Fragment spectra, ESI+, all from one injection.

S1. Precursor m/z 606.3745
strong (>30%): 114.0665 [C4H8N3O+] 606.3757 [precursor]
medium (5-30%): 84.0562 [C3H6N3+] 86.0970 [C5H12N+] 104.1074 [C5H14NO+] 184.0734 [C9H12O4+•] 198.1238 [C9H16N3O2+] 588.3647 [C32H50N3O7+ (loss of H2O)]
weak (<5%): 84.0814 [C5H10N+] 85.0403 [C3H5N2O+] 93.0704 [C7H9+] 95.0861 [C7H11+] 96.0563 [C4H6N3+] 107.0861 [C8H11+] 120.0816 224.1402 [C11H18N3O2+] 338.2066 502.1552
Call: Ion formula probably C32H52N3O8+. (p = 0.61). RT 484 s.

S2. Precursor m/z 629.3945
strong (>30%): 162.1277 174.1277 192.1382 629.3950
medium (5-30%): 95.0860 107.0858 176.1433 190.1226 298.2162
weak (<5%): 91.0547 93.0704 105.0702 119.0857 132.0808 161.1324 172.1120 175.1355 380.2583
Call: By mass alone: 174.1277 C12H16N+, 162.1277 C11H16N+, 107.0858 C8H11+, 95.0860 C7H11+. Formula candidates: C39H53N2O5+ (score 0.43, explains 100%). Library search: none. RT 486 s.

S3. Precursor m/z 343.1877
strong (>30%): 83.0861 [C6H11+] 98.9846 [H4O4P+] 101.0965 [C6H13O+] 125.0000 [C2H6O4P+] 143.0104 [C2H8O5P+] 243.0992 [C8H20O6P+]
medium (5-30%): 79.0549 [C6H7+] 81.0705 [C6H9+] 89.0602 [C4H9O2+] 91.0547 [C7H7+] 93.0703 [C7H9+] 105.0702 [C8H9+] 119.0857 [C9H11+] 131.0857 [C10H11+] 143.0856 [C11H11+] 199.0732 [C6H16O5P+] 325.2159 343.1887 [precursor]
Call: Tentatively bis(2-butoxyethyl) 2-hydroxyethyl phosphate, CCCCOCCOP(=O)(OCCO)OCCOCCCC (C14H31O7P, [M+H]+). Class: Organic phosphoric acids and derivatives. (p = 0.59). RT 488 s.
Chance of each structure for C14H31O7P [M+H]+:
- bis(2-butoxyethyl) 2-hydroxyethyl phosphate, CCCCOCCOP(=O)(OCCO)OCCOCCCC: 0.59
- CCCCOCCOCCOP(=O)(O)OCCOCCCC (in silico): 0.05
- something else: 0.36

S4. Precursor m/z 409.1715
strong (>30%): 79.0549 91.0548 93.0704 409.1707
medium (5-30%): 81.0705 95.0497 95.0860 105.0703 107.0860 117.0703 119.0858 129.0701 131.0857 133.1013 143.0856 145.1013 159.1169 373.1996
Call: By mass alone: 159.1169 C12H15+, 145.1013 C11H13+, 143.0856 C11H11+, 133.1013 C10H13+, 131.0857 C10H11+, 129.0701 C10H9+, 119.0858 C9H11+, 117.0703 C9H9+, 107.0860 C8H11+, 105.0703 C8H9+, 95.0860 C7H11+, 95.0497 C6H7O+, 93.0704 C7H9+, 91.0548 C7H7+, 81.0705 C6H9+, 79.0549 C6H7+. Formula candidates: C17H29O11+ (score 0.50, explains 96%); C18H25N4O7+ (score 0.48, explains 96%). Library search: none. RT 495 s.

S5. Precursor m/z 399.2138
strong (>30%): 399.2147 [precursor]
medium (5-30%): 173.0575 [C9H10NaO2+] 288.1330 [C15H21NaO4+•] 316.1280 [C16H21NaO5+•] 381.2044 [C22H30NaO4+ (loss of H2O)]
weak (<5%): 79.0548 [C6H7+] 81.0704 [C6H9+] 91.0548 [C7H7+] 93.0706 [C7H9+] 95.0860 [C7H11+] 105.0704 [C8H9+] 107.0857 [C8H11+] 109.0656 [C7H9O+] 109.1017 [C8H13+] 117.0699 [C9H9+] 119.0859 [C9H11+] 143.0857 [C11H11+] 258.2147
Call: [M+Na]+ of C22H32O5; a weak lead is 17-hydroxy-E4-neuroprostane, CCC=CCC(O)C=CC1C(O)CC(=O)C1CC=CCC=CCCC(=O)O or something close to it. Class: Fatty Acyls. (p = 0.50). RT 502 s.

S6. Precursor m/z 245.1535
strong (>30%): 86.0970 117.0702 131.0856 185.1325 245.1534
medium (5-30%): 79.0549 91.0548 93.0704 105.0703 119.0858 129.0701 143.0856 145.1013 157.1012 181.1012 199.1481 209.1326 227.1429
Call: Mass differences fit H2O to 227.1429, 2 H2O to 209.1326, CH2O2 to 199.1481, C2H4O2 to 185.1325. By mass alone: 157.1012 C12H13+, 145.1013 C11H13+, 143.0856 C11H11+, 131.0856 C10H11+, 129.0701 C10H9+, 119.0858 C9H11+, 117.0702 C9H9+, 105.0703 C8H9+, 93.0704 C7H9+, 91.0548 C7H7+, 86.0970 C5H12N+, 79.0549 C6H7+. No formula scored well. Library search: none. RT 502 s.

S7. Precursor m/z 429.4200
strong (>30%): 208.2060 [C14H26N+] 276.2686 [C19H34N+] 429.4202 [precursor]
medium (5-30%): 79.0548 [C6H7+] 81.0705 [C6H9+] 84.0814 [C5H10N+] 93.0704 [C7H9+] 95.0860 [C7H11+] 107.0859 [C8H11+] 109.1015 [C8H13+] 121.1015 [C9H13+] 123.1171 [C9H15+] 135.1169 [C10H15+] 138.1277 [C9H16N+] 140.1434 [C9H18N+] 149.1326 [C11H17+] 154.1591 [C10H20N+]
weak (<5%): 91.0547 [C7H7+]
Call: [M+H]+ of C29H52N2; a weak lead is CC(C)=CCNCCCCN(CC=C(C)C)CC1C(C)=CCC2C(C)(C)CCCC12C or something close to it. (p = 0.51). RT 505 s.
Chance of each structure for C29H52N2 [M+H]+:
- CC(C)=CCNCCCCN(CC=C(C)C)CC1C(C)=CCC2C(C)(C)CCCC12C: 0.19
- CC(C)=CCCC(C)=CCCC(C)=CCNCCCCNCC=C(C)CCC=C(C)C (in silico): 0.10
- something else: 0.71

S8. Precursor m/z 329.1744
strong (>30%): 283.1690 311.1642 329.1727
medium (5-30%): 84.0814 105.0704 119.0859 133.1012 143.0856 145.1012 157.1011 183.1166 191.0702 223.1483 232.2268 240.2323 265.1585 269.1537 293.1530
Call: Mass differences fit H2O to 311.1642, CH2O2 to 283.1690, C2H4O2 to 269.1537, CH2O2 + H2O to 265.1585. By mass alone: 157.1011 C12H13+, 145.1012 C11H13+, 143.0856 C11H11+, 133.1012 C10H13+, 119.0859 C9H11+, 105.0704 C8H9+, 84.0814 C5H10N+. No formula scored well. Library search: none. RT 507 s.

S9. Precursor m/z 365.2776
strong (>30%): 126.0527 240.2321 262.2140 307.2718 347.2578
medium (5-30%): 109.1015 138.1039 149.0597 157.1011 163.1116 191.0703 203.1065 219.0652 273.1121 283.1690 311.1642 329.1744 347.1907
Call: By mass alone: 163.1116 C11H15O+, 157.1011 C12H13+, 109.1015 C8H13+. No formula scored well. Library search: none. RT 508 s.

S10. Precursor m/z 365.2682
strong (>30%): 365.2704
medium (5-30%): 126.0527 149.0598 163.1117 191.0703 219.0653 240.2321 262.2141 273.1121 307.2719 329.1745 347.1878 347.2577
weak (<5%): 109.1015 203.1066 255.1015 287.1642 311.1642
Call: Ion formula probably C22H37O4+. RT 511 s.

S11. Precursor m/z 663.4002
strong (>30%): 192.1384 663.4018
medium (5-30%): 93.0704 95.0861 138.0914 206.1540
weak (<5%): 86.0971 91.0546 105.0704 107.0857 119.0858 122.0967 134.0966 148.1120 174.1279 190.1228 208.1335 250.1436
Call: Formula candidates: C39H55N2O7+ (score 0.56, explains 100%). If right, neutral C39H54N2O7, [M+H]+. Under C39H55N2O7+: peaks explained: 250.1436 C14H20NO3+, 208.1335 C12H18NO2+, 206.1540 C13H20NO+, 192.1384 C12H18NO+, 190.1228 C12H16NO+, 174.1279 C12H16N+, 148.1120 C10H14N+, 138.0914 C8H12NO+, 134.0966 C9H12N+, 122.0967 C8H12N+, 119.0858 C9H11+, 107.0857 C8H11+, 105.0704 C8H9+, 95.0861 C7H11+, 93.0704 C7H9+, 91.0546 C7H7+, 86.0971 C5H12N+. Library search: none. RT 514 s.

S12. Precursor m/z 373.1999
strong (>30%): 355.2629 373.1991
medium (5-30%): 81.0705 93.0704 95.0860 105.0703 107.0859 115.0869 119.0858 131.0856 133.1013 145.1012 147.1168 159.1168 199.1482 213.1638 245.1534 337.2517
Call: Ion formula probably C22H29O5+. This scan alone may not settle the call. RT 524 s.

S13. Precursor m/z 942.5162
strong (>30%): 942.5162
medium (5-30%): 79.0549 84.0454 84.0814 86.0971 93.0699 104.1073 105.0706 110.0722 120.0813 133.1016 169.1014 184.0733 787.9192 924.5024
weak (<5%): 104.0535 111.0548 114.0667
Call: By mass alone: 169.1014 C13H13+, 133.1016 C10H13+, 114.0667 C4H8N3O+, 105.0706 C8H9+, 104.1073 C5H14NO+, 93.0699 C7H9+, 86.0971 C5H12N+, 84.0814 C5H10N+. No formula scored well. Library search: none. RT 524 s.

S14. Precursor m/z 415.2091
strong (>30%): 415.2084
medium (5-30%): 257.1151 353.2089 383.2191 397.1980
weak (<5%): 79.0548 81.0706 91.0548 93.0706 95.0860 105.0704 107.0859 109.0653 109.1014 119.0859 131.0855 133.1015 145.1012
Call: By mass alone: 145.1012 C11H13+, 133.1015 C10H13+, 131.0855 C10H11+, 119.0859 C9H11+, 109.1014 C8H13+, 109.0653 C7H9O+, 107.0859 C8H11+, 105.0704 C8H9+, 95.0860 C7H11+, 93.0706 C7H9+, 91.0548 C7H7+, 79.0548 C6H7+. No formula scored well. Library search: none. RT 534 s.

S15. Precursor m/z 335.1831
strong (>30%): 335.1832 [precursor]
medium (5-30%): 79.0549 [C6H7+] 81.0705 [C6H9+] 89.0603 91.0547 [C7H7+] 93.0704 [C7H9+] 95.0497 [C6H7O+] 95.0860 [C7H11+] 105.0702 [C8H9+] 107.0859 [C8H11+] 109.1016 [C8H13+] 119.0858 [C9H11+] 121.1014 [C9H13+] 131.0857 [C10H11+] 133.1013 [C10H13+] 147.1168 [C11H15+] 299.2009 317.2114
Call: Ion formula probably C17H28NaO5+. (p = 0.59). RT 537 s.

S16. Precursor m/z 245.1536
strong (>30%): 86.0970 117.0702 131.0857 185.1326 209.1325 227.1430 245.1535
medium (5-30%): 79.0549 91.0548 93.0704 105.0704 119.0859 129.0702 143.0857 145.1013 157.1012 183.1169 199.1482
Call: Mass differences fit H2O to 227.1430, 2 H2O to 209.1325, CH2O2 to 199.1482, C2H4O2 to 185.1326. By mass alone: 157.1012 C12H13+, 145.1013 C11H13+, 143.0857 C11H11+, 131.0857 C10H11+, 129.0702 C10H9+, 119.0859 C9H11+, 117.0702 C9H9+, 105.0704 C8H9+, 93.0704 C7H9+, 91.0548 C7H7+, 86.0970 C5H12N+. No formula scored well. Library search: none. RT 541 s.

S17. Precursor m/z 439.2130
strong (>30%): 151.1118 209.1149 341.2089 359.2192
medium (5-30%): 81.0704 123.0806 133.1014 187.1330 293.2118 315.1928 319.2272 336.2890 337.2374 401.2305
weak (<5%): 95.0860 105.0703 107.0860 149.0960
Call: By mass alone: 151.1118 C10H15O+, 133.1014 C10H13+, 123.0806 C8H11O+, 81.0704 C6H9+. No formula scored well. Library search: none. RT 548 s.

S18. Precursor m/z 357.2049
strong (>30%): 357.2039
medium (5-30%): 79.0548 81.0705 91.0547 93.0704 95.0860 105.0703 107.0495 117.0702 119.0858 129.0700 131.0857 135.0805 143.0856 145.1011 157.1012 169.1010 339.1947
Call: Mass differences fit H2O to 339.1947. By mass alone: 169.1010 C13H13+, 157.1012 C12H13+, 145.1011 C11H13+, 143.0856 C11H11+, 135.0805 C9H11O+, 131.0857 C10H11+, 129.0700 C10H9+, 119.0858 C9H11+, 117.0702 C9H9+, 107.0495 C7H7O+, 105.0703 C8H9+, 95.0860 C7H11+, 93.0704 C7H9+, 91.0547 C7H7+, 81.0705 C6H9+, 79.0548 C6H7+. No formula scored well. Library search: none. RT 563 s.

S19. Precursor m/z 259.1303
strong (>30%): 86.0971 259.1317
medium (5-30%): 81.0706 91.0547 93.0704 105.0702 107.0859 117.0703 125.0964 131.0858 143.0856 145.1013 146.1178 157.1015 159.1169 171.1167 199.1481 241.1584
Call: By mass alone: 159.1169 C12H15+, 146.1178 C7H16NO2+, 145.1013 C11H13+, 131.0858 C10H11+, 125.0964 C8H13O+, 117.0703 C9H9+, 107.0859 C8H11+, 105.0702 C8H9+, 93.0704 C7H9+, 91.0547 C7H7+, 86.0971 C5H12N+. No formula scored well. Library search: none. RT 564 s.

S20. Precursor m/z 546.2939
strong (>30%): 285.2423 [C17H33O3+]
medium (5-30%): 81.0705 [C6H9+] 85.1018 [C6H13+] 95.0860 [C7H11+] 97.1017 [C7H13+] 109.1015 [C8H13+] 111.1171 [C8H15+] 123.1171 [C9H15+] 211.2057 [C14H27O+] 229.2162 [C14H29O2+] 303.2529 [C17H35O4+]
weak (<5%): 83.0862 137.1326
Call: Tentatively the lipid SQMG 14:0 (C23H44O11S, [M+NH4]+). (p = 0.67). RT 570 s.

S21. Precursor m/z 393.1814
strong (>30%): 126.0528 268.2634 290.2454 335.3032 357.2037 [C20H30NaO4+ (loss of HCl)]
medium (5-30%): 79.0548 [C6H7+] 81.0705 [C6H9+] 91.0548 [C7H7+] 93.0704 [C7H9+] 105.0703 [C8H9+] 107.0859 [C8H11+] 117.0702 [C9H9+] 119.0858 [C9H11+] 129.0701 [C10H9+] 131.0856 [C10H11+] 143.0856 [C11H11+] 145.1013 [C11H13+] 169.1012 [C13H13+]
Call: Ion formula probably C20H31ClNaO4+. This scan alone may not settle the call. (p = 0.56). RT 573 s.

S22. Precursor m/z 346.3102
strong (>30%): 91.0548 [C7H7+] 254.2547
medium (5-30%): 81.0705 [C6H9+] 95.0861 [C7H11+] 127.1120 [C8H15O+] 141.1275 [C9H17O+] 155.1431 [C10H19O+] 211.2103 254.2253
weak (<5%): 79.0549 93.0704 109.1016 119.0857 [C9H11+] 123.1170 156.1747 [C10H22N+] 328.2469
Call: C23H40NO+; most likely C23H40NO as [M]+. No structure assigned. Class: Benzene and substituted derivatives. (p = 0.84). RT 580 s.
Chance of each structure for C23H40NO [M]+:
- CC(=O)CCCCCCCCCCCC[N+](C)(C)Cc1ccccc1: 0.06
- CCCCCCCCCCCC(=O)CC[N+](C)(C)Cc1ccccc1 (in silico): 0.04
- CCCCCCCCC(=O)CCCCC[N+](C)(C)Cc1ccccc1 (in silico): 0.03
- something else: 0.87

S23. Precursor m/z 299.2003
strong (>30%): 281.2667 299.2000 [precursor]
medium (5-30%): 79.0559 81.0716 91.0559 93.0715 95.0872 105.0703 [C8H9+] 117.0701 [C9H9+] 119.0857 [C9H11+] 129.0700 [C10H9+] 131.0856 [C10H11+] 133.1013 [C10H13+] 143.0856 [C11H11+] 157.1012 [C12H13+] 169.1012 [C13H13+] 171.1168 [C13H15+] 281.1894
Call: Composition C20H27O2+; not identified further. (p = 1.00). RT 583 s.

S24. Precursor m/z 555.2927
strong (>30%): 98.9846 [H4O4P+] 155.0104 [C3H8O5P+] 313.2737 [C19H37O3+]
medium (5-30%): 81.0705 [C6H9+] 83.0862 [C6H11+] 85.1018 [C6H13+] 95.0861 [C7H11+] 109.0288 [C6H5O2+] 109.1016 [C8H13+] 239.2373 [C16H31O+] 317.0628 [C9H18O10P+]
weak (<5%): 81.0342 [C5H5O+] 97.1017 [C7H13+] 123.1171 393.2404 [C19H38O6P+] 401.2895
Call: Likely the lipid LPI 16:0 (C25H49O12P, [M+H-H2O]+). (p = 0.82). RT 596 s.

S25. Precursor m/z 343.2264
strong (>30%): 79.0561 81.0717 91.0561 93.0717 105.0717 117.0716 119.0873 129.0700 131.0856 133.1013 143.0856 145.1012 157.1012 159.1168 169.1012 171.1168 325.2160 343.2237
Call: Mass differences fit H2O to 325.2160. By mass alone: 171.1168 C13H15+, 169.1012 C13H13+, 159.1168 C12H15+, 157.1012 C12H13+, 145.1012 C11H13+, 143.0856 C11H11+, 133.1013 C10H13+, 131.0856 C10H11+, 129.0700 C10H9+. No formula scored well. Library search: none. RT 596 s.

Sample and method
Organism listed for the study: Lingulodinium
MS platform: Q Exactive
Sample metadata: setting: coastal pier, red tide bloom; method: positive mode; material: seawater dissolved organic matter (PPL extracted)
Project: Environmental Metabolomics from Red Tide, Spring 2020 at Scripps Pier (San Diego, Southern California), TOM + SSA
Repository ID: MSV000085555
